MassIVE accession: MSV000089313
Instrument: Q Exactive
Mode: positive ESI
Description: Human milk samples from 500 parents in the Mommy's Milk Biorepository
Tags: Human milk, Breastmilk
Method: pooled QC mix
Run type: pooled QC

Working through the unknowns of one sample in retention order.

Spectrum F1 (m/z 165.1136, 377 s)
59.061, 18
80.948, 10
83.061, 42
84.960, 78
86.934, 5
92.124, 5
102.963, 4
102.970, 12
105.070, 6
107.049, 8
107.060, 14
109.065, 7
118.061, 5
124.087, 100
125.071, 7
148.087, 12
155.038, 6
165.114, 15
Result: Composition C8H13N4+; not identified further. This scan alone may not settle the call.
Fragment ions: 59.061 C2H7N2+; 83.061 C4H7N2+ loss of C4H6N2; 107.060 C6H7N2+ loss of C2H6N2; 124.087 C6H10N3+ loss of C2H3N; 148.087 C8H10N3+ loss of NH3; 165.114 precursor

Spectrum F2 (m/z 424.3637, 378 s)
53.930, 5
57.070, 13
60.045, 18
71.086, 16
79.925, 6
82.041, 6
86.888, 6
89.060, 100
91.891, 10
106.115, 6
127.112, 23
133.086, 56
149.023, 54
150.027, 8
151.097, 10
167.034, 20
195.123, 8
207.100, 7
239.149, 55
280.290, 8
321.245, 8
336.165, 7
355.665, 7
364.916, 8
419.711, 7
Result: Likely Laureth-5, CCCCCCCCCCCCOCCOCCOCCOCCOCCO or a close isomer (C22H46O6, [M+NH4]+). Likely class: Organooxygen compounds.
Chance of each structure for C22H46O6 [M+NH4]+: Laureth-5, CCCCCCCCCCCCOCCOCCOCCOCCOCCO (23%); CCCCCCCCCCC(C)OCCOCCOCCOCCOCCO (16%); CCCCCCCCCC(CC)OCCOCCOCCOCCOCCO (5%); CCCCCCCC(CCCC)OCCOCCOCCOCCOCCO (4%); not listed (52%)
Fragment ions: 57.070 C4H9+; 71.086 C5H11+; 127.112 C8H15O+; 151.097 C6H15O4+; 195.123 C8H19O5+; 239.149 C10H23O6+

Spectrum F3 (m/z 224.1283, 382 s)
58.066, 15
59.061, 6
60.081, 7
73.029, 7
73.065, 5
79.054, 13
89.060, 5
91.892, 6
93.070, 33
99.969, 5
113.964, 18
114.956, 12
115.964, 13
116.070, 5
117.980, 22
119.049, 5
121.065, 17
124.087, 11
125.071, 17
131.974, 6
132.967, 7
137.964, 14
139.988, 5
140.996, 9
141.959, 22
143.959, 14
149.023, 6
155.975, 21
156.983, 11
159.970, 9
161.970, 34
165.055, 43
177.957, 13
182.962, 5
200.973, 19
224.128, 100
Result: Composition C12H18NO3+; not identified further.

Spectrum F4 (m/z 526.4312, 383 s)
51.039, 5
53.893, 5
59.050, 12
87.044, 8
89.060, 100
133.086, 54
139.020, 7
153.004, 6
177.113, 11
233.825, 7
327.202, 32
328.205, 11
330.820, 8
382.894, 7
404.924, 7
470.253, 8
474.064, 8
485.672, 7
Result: C27H60NO8+; most likely C27H56O8 as [M+NH4]+. No structure assigned. Likely class: Organooxygen compounds.
Chance of each structure for C27H56O8 [M+NH4]+: CCCCCCCCCCCCCOCCOCCOCCOCCOCCOCCOCCO (18%); CCCCCCCCCCCC(C)OCCOCCOCCOCCOCCOCCOCCO (in silico) (6%); not listed (76%)
Fragment ions: 59.050 C3H7O+; 87.044 C4H7O2+; 153.004 C3H5O7+; 327.202 C14H31O8+

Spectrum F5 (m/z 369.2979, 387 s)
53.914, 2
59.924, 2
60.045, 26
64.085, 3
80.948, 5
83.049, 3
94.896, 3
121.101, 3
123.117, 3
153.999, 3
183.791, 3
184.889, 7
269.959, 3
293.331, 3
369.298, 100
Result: Composition C20H42NaO4+; not identified further. Another ion of the same compound would help confirm this.

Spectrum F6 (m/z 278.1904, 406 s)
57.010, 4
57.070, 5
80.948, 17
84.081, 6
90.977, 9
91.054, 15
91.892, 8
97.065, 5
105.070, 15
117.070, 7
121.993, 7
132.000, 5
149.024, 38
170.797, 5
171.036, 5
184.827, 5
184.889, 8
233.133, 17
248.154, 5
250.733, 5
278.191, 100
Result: Composition C20H24N+; not identified further.

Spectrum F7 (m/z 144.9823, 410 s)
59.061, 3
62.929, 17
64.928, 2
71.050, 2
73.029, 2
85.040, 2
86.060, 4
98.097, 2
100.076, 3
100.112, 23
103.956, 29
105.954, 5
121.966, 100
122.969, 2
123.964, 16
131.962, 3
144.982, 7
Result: Reads as inorganic or metal-containing ion.

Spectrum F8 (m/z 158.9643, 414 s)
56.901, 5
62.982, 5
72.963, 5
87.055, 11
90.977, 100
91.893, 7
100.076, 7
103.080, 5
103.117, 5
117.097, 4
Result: Reads as inorganic or metal-containing ion.

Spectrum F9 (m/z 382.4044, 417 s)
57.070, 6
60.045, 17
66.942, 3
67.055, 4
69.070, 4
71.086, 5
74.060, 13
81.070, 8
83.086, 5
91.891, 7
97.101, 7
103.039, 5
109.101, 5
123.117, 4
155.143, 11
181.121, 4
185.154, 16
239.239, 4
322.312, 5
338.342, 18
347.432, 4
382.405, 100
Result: C25H52NO+; most likely C25H51NO as [M+H]+. No structure assigned.
Fragment ions: 57.070 C4H9+; 60.045 C2H6NO+; 67.055 C5H7+; 69.070 C5H9+; 71.086 C5H11+; 74.060 C3H8NO+; 81.070 C6H9+; 83.086 C6H11+; 97.101 C7H13+; 109.101 C8H13+; 123.117 C9H15+; 155.143 C10H19O+; 338.342 C22H44NO+ loss of C3H8; 382.405 precursor

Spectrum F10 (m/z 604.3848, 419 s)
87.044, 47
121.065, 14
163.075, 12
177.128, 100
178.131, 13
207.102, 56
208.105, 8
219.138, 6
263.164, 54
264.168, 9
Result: Likely Cc1cc(CCC(=O)OCCOCCOCCOC(=O)CCc2cc(C)c(O)c(C(C)(C)C)c2)cc(C(C)(C)C)c1O (C34H50O8, [M+NH4]+). Likely class: Benzene and substituted derivatives.
Chance of each structure for C34H50O8 [M+NH4]+: Cc1cc(CCC(=O)OCCOCCOCCOC(=O)CCc2cc(C)c(O)c(C(C)(C)C)c2)cc(C(C)(C)C)c1O (85%); not listed (15%)
Fragment ions: 87.044 C4H7O2+; 121.065 C8H9O+; 163.075 C10H11O2+; 177.128 C12H17O+; 207.102 C12H15O3+; 219.138 C14H19O2+; 263.164 C16H23O3+

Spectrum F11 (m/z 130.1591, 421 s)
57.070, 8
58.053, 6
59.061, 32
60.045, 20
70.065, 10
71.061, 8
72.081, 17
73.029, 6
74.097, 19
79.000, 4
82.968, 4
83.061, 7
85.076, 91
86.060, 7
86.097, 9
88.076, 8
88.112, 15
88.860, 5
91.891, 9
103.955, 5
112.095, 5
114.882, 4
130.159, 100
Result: Composition C8H20N+; not identified further.

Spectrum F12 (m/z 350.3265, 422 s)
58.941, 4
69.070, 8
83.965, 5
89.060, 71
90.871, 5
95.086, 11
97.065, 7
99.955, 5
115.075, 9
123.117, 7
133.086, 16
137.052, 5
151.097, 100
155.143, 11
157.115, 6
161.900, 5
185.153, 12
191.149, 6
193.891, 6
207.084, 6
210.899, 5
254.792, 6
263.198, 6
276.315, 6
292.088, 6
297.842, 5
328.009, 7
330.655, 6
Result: C19H44NO4+; most likely C19H40O4 as [M+NH4]+. No structure assigned.
Chance of each structure for C19H40O4 [M+NH4]+: 2-[2-(2-tridecoxyethoxy)ethoxy]ethanol, CCCCCCCCCCCCCOCCOCCOCCO (43%); 2-[2-[2-(11-methyldodecoxy)ethoxy]ethoxy]ethanol, CC(C)CCCCCCCCCCOCCOCCOCCO (5%); not listed (52%)
Fragment ions: 69.070 C5H9+; 95.086 C7H11+; 97.065 C6H9O+; 115.075 C6H11O2+; 123.117 C9H15+; 151.097 C6H15O4+; 155.143 C10H19O+; 185.153 C11H21O2+

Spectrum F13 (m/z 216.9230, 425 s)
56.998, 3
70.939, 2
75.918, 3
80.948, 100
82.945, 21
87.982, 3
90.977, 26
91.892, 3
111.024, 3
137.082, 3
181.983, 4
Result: Reads as salt cluster ion (C2O2ClF3Na3+).

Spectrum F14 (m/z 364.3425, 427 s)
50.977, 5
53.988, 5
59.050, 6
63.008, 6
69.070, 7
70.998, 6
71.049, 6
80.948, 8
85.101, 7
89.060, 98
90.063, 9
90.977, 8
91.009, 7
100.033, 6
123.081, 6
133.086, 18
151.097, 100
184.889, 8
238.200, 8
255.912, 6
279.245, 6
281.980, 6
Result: C20H46NO4+; most likely C20H42O4 as [M+NH4]+. No structure assigned.
Chance of each structure for C20H42O4 [M+NH4]+: 2-[2-(2-tetradecoxyethoxy)ethoxy]ethanol, CCCCCCCCCCCCCCOCCOCCOCCO (51%); 2-[2-(2-tetradecan-2-yloxyethoxy)ethoxy]ethanol, CCCCCCCCCCCCC(C)OCCOCCOCCO (5%); not listed (44%)
Fragment ions: 59.050 C3H7O+; 63.008 CH3O3+; 69.070 C5H9+; 71.049 C4H7O+; 85.101 C6H13+; 123.081 C8H11O+; 151.097 C6H15O4+

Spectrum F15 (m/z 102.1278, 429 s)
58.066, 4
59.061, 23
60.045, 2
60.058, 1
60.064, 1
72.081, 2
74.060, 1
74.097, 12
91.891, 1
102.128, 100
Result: Composition C6H16N+; not identified further. May be an in-source fragment.

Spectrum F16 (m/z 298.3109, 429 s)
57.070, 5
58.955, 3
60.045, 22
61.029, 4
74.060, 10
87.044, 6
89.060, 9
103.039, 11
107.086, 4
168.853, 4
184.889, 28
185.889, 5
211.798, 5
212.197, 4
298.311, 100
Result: Composition C19H40NO+; not identified further. This scan alone may not settle the call.
